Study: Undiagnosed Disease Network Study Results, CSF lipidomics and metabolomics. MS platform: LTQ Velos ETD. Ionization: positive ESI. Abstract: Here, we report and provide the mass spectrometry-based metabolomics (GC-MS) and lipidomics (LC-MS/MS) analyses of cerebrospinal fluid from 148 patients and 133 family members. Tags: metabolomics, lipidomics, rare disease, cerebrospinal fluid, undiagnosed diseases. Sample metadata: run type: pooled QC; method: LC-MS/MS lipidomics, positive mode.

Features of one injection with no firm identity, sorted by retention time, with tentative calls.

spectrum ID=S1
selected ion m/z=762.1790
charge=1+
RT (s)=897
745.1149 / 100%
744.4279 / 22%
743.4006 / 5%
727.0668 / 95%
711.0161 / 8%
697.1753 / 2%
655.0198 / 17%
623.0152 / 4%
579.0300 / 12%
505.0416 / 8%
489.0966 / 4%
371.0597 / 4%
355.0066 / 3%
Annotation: Likely siloxane background ion. A better scan would help confirm this. Confidence 0.93.

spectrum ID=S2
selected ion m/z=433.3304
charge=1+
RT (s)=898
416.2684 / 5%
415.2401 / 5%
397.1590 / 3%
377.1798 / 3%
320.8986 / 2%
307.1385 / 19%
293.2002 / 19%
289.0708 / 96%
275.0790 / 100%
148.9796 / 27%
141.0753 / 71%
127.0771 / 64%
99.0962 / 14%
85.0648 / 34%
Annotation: Ion formula probably C27H45O4+. A better scan would help confirm this. Some main peaks are unassigned, so the spectrum may be mixed.

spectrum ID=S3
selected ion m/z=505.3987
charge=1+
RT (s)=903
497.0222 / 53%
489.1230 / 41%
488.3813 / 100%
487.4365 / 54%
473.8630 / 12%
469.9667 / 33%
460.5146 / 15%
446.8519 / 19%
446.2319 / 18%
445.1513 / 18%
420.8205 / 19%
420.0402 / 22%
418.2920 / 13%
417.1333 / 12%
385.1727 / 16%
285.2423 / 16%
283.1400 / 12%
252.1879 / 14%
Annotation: Ion formula probably C30H53N2O4+. A better scan would help confirm this. Some main peaks are unassigned, so the spectrum may be mixed.

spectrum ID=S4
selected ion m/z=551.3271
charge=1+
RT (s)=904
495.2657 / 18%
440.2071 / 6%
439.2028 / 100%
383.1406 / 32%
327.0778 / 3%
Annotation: Tentatively bis(2,4-ditert-butylphenyl) phenyl phosphate, CC(C)(C)c1ccc(OP(=O)(Oc2ccccc2)Oc2ccc(C(C)(C)C)cc2C(C)(C)C)c(C(C)(C)C)c1 (C34H47O4P, [M+H]+). Likely class: Organic phosphoric acids and derivatives. Confidence 0.55.
Peak assignments: m/z 495.2657 C30H40O4P+ loss of C4H8; m/z 439.2028 C26H32O4P+ loss of C8H16; m/z 383.1406 C22H24O4P+ loss of C12H24
Candidates for C34H47O4P [M+H]+, with the chance of each: bis(2,4-ditert-butylphenyl) phenyl phosphate, CC(C)(C)c1ccc(OP(=O)(Oc2ccccc2)Oc2ccc(C(C)(C)C)cc2C(C)(C)C)c(C(C)(C)C)c1 (0.55); other (0.45)

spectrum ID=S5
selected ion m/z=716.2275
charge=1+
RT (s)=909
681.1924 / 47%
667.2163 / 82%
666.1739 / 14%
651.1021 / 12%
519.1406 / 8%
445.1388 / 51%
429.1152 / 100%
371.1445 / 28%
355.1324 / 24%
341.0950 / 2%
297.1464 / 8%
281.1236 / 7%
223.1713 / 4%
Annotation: Likely siloxane background ion. A better scan would help confirm this. Confidence 0.93.

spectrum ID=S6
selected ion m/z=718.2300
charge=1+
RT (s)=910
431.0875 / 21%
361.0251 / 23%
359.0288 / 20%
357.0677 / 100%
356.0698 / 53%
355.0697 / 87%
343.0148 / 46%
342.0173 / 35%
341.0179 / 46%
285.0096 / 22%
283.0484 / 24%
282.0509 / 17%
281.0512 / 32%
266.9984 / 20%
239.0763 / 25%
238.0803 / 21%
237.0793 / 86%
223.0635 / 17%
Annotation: No formula scored well. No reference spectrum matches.

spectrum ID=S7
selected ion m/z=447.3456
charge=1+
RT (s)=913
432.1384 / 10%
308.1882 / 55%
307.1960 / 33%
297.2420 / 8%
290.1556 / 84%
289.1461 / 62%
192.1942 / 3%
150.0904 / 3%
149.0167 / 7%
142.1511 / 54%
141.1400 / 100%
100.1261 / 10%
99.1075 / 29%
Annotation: Ion formula probably C28H47O4+. A better scan would help confirm this. Some main peaks are unassigned, so the spectrum may be mixed.

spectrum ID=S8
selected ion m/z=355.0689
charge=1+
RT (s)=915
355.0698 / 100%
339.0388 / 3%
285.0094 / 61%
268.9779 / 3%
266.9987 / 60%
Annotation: Likely siloxane background ion. Confidence 0.95.

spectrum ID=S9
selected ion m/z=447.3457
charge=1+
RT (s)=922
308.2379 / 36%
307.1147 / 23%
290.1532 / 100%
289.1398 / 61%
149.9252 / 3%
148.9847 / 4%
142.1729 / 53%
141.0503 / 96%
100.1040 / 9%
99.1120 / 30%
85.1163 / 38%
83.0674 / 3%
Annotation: Ion formula C28H47O4+; adduct and structure open. A better scan would help confirm this. Some main peaks are unassigned, so the spectrum may be mixed.

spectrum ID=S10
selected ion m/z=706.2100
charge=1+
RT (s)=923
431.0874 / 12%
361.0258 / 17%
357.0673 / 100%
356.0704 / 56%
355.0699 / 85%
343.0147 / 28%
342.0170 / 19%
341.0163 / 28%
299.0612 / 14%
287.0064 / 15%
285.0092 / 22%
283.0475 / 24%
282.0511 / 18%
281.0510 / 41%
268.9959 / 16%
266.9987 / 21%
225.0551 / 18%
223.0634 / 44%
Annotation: No formula scored well. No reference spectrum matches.

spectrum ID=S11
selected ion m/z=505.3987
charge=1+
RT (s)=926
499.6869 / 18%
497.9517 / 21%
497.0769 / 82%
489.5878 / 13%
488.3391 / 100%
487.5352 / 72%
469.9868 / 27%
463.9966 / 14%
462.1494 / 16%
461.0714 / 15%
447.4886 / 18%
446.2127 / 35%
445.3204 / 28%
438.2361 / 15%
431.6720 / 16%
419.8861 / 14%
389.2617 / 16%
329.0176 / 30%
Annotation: Ion formula probably C30H53N2O4+. A better scan would help confirm this.

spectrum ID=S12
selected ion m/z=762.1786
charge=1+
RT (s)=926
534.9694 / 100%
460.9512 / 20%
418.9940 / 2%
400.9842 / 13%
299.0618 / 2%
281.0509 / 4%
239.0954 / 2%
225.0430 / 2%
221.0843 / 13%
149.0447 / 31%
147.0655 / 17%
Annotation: Small ions: 149.0447 C5H9O5+, 147.0655 C6H11O4+. No formula scored well. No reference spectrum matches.

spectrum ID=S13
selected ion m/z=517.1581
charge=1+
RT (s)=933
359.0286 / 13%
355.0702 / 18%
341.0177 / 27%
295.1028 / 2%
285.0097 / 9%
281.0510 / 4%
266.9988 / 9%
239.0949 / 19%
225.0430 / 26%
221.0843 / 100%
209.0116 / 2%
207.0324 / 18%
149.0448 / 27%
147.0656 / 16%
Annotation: Likely siloxane background ion. Confidence 0.95.

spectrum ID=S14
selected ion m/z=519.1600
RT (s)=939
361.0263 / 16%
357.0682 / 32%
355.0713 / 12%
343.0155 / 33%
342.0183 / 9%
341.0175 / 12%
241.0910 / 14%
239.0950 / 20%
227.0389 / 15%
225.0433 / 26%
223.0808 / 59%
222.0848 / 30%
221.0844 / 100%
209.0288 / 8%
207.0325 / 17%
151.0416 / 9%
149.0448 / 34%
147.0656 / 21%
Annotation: Likely siloxane background ion. Confidence 0.95.

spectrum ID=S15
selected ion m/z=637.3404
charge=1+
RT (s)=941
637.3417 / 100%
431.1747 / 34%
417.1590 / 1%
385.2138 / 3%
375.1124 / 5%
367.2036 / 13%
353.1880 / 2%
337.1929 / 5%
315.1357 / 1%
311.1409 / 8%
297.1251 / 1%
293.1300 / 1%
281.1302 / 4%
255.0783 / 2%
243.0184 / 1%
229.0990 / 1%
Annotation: Candidate ion formulas, none certain: C34H55O7P2+ (100% of fragment height). Top candidate: [M+H]+ of C34H54O7P2. If C34H55O7P2+: fragment formulas: 431.1747 C20H33O6P2+, 375.1124 C16H25O6P2+, 367.2036 C20H32O4P+, 353.1880 C19H30O4P+, 337.1929 C19H30O3P+, 311.1409 C16H24O4P+, 281.1302 C15H22O3P+, 255.0783 C12H16O4P+. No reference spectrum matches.
